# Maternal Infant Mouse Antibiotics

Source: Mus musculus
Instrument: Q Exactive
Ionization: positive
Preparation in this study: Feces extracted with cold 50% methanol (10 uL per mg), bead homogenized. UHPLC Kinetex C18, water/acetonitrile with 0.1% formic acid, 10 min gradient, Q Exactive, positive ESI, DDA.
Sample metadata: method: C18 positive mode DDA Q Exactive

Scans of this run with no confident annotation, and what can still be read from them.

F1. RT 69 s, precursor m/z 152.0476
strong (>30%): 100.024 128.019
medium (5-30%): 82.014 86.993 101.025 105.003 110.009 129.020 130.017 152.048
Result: No confident formula. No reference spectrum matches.

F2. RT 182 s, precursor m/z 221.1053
strong (>30%): 58.066 [C3H8N+] 90.977 119.049 [C8H7O+] 178.123
medium (5-30%): 59.073 87.044 91.054 [C7H7+] 135.044 163.039 179.126
Result: Best ion formula, uncertain: C10H18KN2O+. Another ion of the same compound would help confirm this. Estimated probability 0.57.

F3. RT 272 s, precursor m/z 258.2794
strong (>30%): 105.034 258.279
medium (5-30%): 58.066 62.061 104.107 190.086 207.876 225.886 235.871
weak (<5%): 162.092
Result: Best ion formula, uncertain: C16H36NO+.

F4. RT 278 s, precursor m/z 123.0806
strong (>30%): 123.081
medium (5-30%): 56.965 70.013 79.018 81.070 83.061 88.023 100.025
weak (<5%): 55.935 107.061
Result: Ion C8H11O+, likely [M+H]+ of C8H10O; structure open.

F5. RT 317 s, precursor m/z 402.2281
strong (>30%): 133.065 [C9H9O+]
medium (5-30%): 134.068 251.128 [C14H19O4+]
Result: Best ion formula, uncertain: C23H32NO5+. Estimated probability 0.63.

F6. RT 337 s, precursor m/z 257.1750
strong (>30%): 99.044 [C5H7O2+] 104.107 127.039 [C6H7O3+]
medium (5-30%): 57.070 [C4H9+] 95.086 [C7H11+] 125.000 135.117 [C10H15+] 144.139 207.875 235.871
Result: Best ion formula, uncertain: C14H25O4+. May be an in-source fragment. Estimated probability 0.80.

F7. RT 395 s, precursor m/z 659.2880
strong (>30%): 57.070 [C4H9+] 71.086 [C5H11+] 81.070 [C6H9+] 85.101 [C6H13+] 95.086 [C7H11+] 109.101 [C8H13+] 207.065 [C11H11O4+] 225.076 [C11H13O5+] 226.079
medium (5-30%): 96.089
Result: Ion C33H50NaO8P2+, likely [M+Na]+ of C33H50O8P2; structure open. Another ion of the same compound would help confirm this. Estimated probability 0.71.

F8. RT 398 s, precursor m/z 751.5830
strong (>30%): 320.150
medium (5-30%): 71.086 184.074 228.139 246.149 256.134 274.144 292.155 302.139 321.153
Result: Small ions: 71.086 C5H11+. No confident formula. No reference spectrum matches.
